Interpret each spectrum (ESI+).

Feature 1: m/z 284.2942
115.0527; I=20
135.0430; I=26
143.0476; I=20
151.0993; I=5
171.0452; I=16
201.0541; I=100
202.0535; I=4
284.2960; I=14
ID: The ion is C18H38NO+. A better scan would help confirm this. Much of the strong signal is not assigned to this ion. Retention time: 595 s.

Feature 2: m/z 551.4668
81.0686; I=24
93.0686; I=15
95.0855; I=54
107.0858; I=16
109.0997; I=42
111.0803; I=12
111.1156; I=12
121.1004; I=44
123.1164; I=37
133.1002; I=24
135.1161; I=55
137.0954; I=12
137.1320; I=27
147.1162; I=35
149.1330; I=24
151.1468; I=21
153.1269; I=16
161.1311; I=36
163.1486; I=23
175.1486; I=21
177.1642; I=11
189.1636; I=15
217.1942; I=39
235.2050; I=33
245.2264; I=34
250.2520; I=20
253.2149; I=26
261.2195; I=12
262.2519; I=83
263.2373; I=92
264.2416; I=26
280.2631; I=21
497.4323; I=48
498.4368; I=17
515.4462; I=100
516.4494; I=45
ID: Tentative composition C34H63O5+. (p = 0.80). Retention time: 596 s.
Peak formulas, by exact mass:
497.4323 C34H57O2+ (loss of 3 H2O)
261.2195 C18H29O+
253.2149 C16H29O2+
235.2050 C16H27O+
217.1942 C16H25+
189.1636 C14H21+
161.1311 C12H17+
153.1269 C10H17O+
151.1468 C11H19+
147.1162 C11H15+
137.1320 C10H17+
137.0954 C9H13O+
135.1161 C10H15+
133.1002 C10H13+
123.1164 C9H15+
121.1004 C9H13+
111.1156 C8H15+
111.0803 C7H11O+
109.0997 C8H13+
107.0858 C8H11+
95.0855 C7H11+
93.0686 C7H9+
81.0686 C6H9+

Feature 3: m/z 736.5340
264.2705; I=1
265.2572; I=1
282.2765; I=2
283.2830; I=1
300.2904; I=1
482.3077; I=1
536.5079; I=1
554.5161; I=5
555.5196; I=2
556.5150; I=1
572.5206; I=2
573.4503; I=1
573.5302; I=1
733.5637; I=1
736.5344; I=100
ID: Tentative composition C42H74NO9+. A better scan would help confirm this. Retention time: 597 s.

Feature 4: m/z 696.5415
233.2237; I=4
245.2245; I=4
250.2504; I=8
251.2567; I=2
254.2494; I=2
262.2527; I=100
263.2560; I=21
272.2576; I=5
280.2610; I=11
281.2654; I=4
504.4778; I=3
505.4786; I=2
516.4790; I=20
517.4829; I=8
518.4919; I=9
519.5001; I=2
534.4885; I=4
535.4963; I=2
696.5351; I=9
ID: The ion is C40H74NO8+. Retention time: 597 s.

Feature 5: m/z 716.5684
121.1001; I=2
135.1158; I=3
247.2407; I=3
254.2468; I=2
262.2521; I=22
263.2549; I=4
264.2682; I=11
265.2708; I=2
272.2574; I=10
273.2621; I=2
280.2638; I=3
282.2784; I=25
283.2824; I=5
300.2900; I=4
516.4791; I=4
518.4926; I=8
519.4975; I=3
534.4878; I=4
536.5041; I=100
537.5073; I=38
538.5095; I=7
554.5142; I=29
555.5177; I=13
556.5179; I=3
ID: The ion is C40H78NO9+. Retention time: 603 s.

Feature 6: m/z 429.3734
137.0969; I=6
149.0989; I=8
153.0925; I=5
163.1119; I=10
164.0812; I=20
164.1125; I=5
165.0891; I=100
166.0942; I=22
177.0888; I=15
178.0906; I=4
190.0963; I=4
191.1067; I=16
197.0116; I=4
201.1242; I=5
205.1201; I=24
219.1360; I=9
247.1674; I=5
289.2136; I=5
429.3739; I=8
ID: The ion is C29H49O2+. A better scan would help confirm this. Much of the strong signal is not assigned to this ion. Retention time: 603 s.

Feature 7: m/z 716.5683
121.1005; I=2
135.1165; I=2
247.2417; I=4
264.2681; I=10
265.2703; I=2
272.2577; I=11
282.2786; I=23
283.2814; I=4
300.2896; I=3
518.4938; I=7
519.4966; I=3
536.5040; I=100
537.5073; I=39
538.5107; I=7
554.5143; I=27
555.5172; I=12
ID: The ion is C40H78NO9+. Retention time: 606 s.

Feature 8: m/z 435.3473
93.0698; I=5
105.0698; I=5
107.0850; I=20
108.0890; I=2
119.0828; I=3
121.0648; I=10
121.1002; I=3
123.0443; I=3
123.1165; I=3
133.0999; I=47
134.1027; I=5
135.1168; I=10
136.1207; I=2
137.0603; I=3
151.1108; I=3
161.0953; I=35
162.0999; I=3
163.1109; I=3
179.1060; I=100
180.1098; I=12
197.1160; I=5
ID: Tentatively 3-O-palmitoylloliolide, CCCCCCCCCCCCCCCC(=O)OC1CC(C)(C)C2=CC(=O)OC2(C)C1 or a related isomer (C27H46O4, [M+H]+). (p = 0.52). Retention time: 606 s.
Possible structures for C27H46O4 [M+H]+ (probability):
3-O-palmitoylloliolide, CCCCCCCCCCCCCCCC(=O)OC1CC(C)(C)C2=CC(=O)OC2(C)C1, p=52%
something else, p=48%
Peak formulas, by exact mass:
197.1160 C11H17O3+
179.1060 C11H15O2+
161.0953 C11H13O+
135.1168 C10H15+
133.0999 C10H13+
121.0648 C8H9O+
107.0850 C8H11+
105.0698 C8H9+
93.0698 C7H9+

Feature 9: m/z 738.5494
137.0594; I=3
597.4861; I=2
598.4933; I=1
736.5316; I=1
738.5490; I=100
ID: Tentatively the lipid HexCer 34:1;O3 (C40H77NO9, [M+Na]+). Another ion of the same compound would help confirm this. (p = 0.61). Retention time: 606 s.
Peak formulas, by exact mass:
738.5490 C40H77NNaO9+ (precursor)
598.4933 C39H66O4+•
597.4861 C39H65O4+ (loss of CH12NNaO5)
137.0594 C8H9O2+

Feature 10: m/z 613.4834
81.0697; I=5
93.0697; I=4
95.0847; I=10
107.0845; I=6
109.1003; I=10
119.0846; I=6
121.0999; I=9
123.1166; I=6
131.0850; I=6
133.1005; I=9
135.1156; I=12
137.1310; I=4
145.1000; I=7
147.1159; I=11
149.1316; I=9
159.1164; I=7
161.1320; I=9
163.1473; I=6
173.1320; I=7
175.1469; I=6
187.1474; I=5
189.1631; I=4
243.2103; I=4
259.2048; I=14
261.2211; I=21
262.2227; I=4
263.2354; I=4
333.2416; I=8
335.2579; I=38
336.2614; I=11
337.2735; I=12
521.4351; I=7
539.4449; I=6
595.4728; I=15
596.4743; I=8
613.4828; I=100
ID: The ion is C39H65O5+. Class: Glycerolipids. (p = 1.00). Retention time: 609 s.
Peak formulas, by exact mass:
613.4828 C39H65O5+ (precursor)
596.4743 C39H64O4+•
539.4449 C36H59O3+ (loss of C3H6O2)
333.2416 C21H33O3+
263.2354 C18H31O+
259.2048 C18H27O+
243.2103 C18H27+
189.1631 C14H21+
187.1474 C14H19+
175.1469 C13H19+
173.1320 C13H17+
163.1473 C12H19+
161.1320 C12H17+
159.1164 C12H15+
149.1316 C11H17+
147.1159 C11H15+
145.1000 C11H13+
137.1310 C10H17+
135.1156 C10H15+
133.1005 C10H13+
131.0850 C10H11+
123.1166 C9H15+
121.0999 C9H13+
119.0846 C9H11+
109.1003 C8H13+
107.0845 C8H11+
95.0847 C7H11+
93.0697 C7H9+
81.0697 C6H9+

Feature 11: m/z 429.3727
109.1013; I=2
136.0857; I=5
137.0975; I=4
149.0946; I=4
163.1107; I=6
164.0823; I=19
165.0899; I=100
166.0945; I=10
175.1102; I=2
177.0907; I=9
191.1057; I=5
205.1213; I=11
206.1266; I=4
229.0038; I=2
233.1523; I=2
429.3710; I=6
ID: C29H49O2+; most likely C29H48O2 as [M+H]+. No structure assigned. Class: Prenol lipids. (p = 0.80). Retention time: 613 s.
Possible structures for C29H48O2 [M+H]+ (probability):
Cc1c(C)c2c(c(C)c1O)CCC(C)(C=CCC(C)CCCC(C)CCCC(C)C)O2, p=19%
Cc1c(C)c2c(c(C)c1O)CCC(C)(CCCC(C)CCCC(C)CCC1CC1C)O2, p=5%
C=C(C)C(CCC(C)CCCC(C)C)CCC1(C)CCc2c(C)c(O)c(C)c(C)c2O1, p=4%
CCCCCCCCCCCCCC=CCC1(C)CCc2c(C)c(O)c(C)c(C)c2O1, p=3%
something else, p=69%
Peak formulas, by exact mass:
429.3710 C29H49O2+ (precursor)
205.1213 C13H17O2+
191.1057 C12H15O2+
177.0907 C11H13O2+
165.0899 C10H13O2+
164.0823 C10H12O2+•
163.1107 C11H15O+

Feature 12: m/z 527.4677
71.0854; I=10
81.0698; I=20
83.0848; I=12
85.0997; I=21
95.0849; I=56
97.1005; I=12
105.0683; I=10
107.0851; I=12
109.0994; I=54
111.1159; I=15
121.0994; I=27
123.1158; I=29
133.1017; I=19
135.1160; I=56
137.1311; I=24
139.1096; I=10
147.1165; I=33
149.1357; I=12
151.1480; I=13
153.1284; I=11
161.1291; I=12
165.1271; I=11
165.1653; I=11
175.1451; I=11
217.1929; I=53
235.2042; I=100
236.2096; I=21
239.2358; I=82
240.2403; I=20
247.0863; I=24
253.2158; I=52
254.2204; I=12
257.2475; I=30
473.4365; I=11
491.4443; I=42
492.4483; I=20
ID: C32H63O5+; most likely C32H62O5 as [M+H]+. No structure assigned. (p = 0.74). Retention time: 617 s.
Peak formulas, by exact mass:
491.4443 C32H59O3+ (loss of 2 H2O)
253.2158 C16H29O2+
239.2358 C16H31O+
235.2042 C16H27O+
165.1271 C11H17O+
151.1480 C11H19+
147.1165 C11H15+
137.1311 C10H17+
135.1160 C10H15+
123.1158 C9H15+
111.1159 C8H15+
107.0851 C8H11+
97.1005 C7H13+
95.0849 C7H11+
83.0848 C6H11+
81.0698 C6H9+
71.0854 C5H11+

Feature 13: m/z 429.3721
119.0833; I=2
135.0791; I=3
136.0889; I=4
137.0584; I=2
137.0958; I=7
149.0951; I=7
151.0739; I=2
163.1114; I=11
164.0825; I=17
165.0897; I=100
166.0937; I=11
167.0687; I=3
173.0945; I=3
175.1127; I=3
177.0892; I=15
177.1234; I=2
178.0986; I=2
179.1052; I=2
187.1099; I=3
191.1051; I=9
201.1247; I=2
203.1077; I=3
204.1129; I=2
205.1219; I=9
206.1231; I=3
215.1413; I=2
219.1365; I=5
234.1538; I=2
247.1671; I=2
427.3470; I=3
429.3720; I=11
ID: C29H49O2+; most likely C29H48O2 as [M+H]+. No structure assigned. (p = 0.73). Retention time: 618 s.
Possible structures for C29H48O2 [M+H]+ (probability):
C=C(C)CCCC(C)CCCC(C)CCCC1(C)CCc2c(C)c(O)c(C)c(C)c2O1, p=30%
C=C(C)C(CCC(C)CCCC(C)C)CCC1(C)CCc2c(C)c(O)c(C)c(C)c2O1, p=3%
something else, p=67%
Peak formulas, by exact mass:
429.3720 C29H49O2+ (precursor)
219.1365 C14H19O2+
205.1219 C13H17O2+
191.1051 C12H15O2+
177.0892 C11H13O2+
165.0897 C10H13O2+
164.0825 C10H12O2+•
163.1114 C11H15O+
149.0951 C10H13O+
137.0958 C9H13O+

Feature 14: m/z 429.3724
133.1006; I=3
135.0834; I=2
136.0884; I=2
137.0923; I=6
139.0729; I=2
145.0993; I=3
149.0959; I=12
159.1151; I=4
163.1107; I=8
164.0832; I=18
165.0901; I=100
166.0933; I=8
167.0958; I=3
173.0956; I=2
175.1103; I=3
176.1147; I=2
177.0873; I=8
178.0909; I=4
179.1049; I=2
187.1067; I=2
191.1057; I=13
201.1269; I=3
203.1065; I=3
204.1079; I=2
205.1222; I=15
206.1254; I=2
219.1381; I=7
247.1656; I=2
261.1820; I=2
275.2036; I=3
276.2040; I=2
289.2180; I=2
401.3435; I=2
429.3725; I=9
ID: C29H49O2+; most likely C29H48O2 as [M+H]+. No structure assigned. (p = 0.73). Retention time: 619 s.
Possible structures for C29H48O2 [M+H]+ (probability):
C=C(C)CCCC(C)CCCC(C)CCCC1(C)CCc2c(C)c(O)c(C)c(C)c2O1, p=30%
C=C(C)C(CCC(C)CCCC(C)C)CCC1(C)CCc2c(C)c(O)c(C)c(C)c2O1, p=3%
something else, p=67%
Peak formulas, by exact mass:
429.3725 C29H49O2+ (precursor)
205.1222 C13H17O2+
191.1057 C12H15O2+
165.0901 C10H13O2+
164.0832 C10H12O2+•
163.1107 C11H15O+
159.1151 C12H15+
149.0959 C10H13O+

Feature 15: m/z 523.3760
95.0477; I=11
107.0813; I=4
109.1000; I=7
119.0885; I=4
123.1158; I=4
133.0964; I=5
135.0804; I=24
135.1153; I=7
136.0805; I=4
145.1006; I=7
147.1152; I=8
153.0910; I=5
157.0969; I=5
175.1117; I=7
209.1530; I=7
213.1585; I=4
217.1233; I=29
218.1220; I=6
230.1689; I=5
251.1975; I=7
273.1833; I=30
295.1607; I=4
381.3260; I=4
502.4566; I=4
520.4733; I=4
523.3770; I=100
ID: By mass alone: 157.0969 C7H13N2O2+, 145.1006 C11H13+, 135.0804 C9H11O+, 133.0964 C5H13N2O2+, 123.1158 C9H15+, 109.1000 C8H13+, 107.0813 C3H11N2O2+. No formula scored well. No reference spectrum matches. Retention time: 622 s.

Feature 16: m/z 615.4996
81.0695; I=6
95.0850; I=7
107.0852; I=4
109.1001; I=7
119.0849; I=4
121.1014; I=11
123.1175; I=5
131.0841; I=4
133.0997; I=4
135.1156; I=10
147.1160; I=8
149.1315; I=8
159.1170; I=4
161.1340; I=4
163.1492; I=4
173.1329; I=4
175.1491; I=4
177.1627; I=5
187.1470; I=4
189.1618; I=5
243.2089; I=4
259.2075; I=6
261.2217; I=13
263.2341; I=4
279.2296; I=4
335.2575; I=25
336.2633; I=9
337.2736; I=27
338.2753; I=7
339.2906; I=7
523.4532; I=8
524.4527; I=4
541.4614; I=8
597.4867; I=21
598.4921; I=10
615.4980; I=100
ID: The ion is C39H67O5+. (p = 1.00). Retention time: 626 s.
Peak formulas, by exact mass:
615.4980 C39H67O5+ (precursor)
597.4867 C39H65O4+ (loss of H2O)
335.2575 C21H35O3+
279.2296 C18H31O2+
243.2089 C18H27+
189.1618 C14H21+
187.1470 C14H19+
177.1627 C13H21+
159.1170 C12H15+
149.1315 C11H17+
147.1160 C11H15+
135.1156 C10H15+
133.0997 C10H13+
131.0841 C10H11+
121.1014 C9H13+
119.0849 C9H11+
109.1001 C8H13+
107.0852 C8H11+
95.0850 C7H11+
81.0695 C6H9+

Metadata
Source given for the study: food metagenome
MS platform: maXis
Method: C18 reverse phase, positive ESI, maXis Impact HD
Extract: ethanol-water
Material: food
Project: GFOP - Food - Plate1-26;28
MassIVE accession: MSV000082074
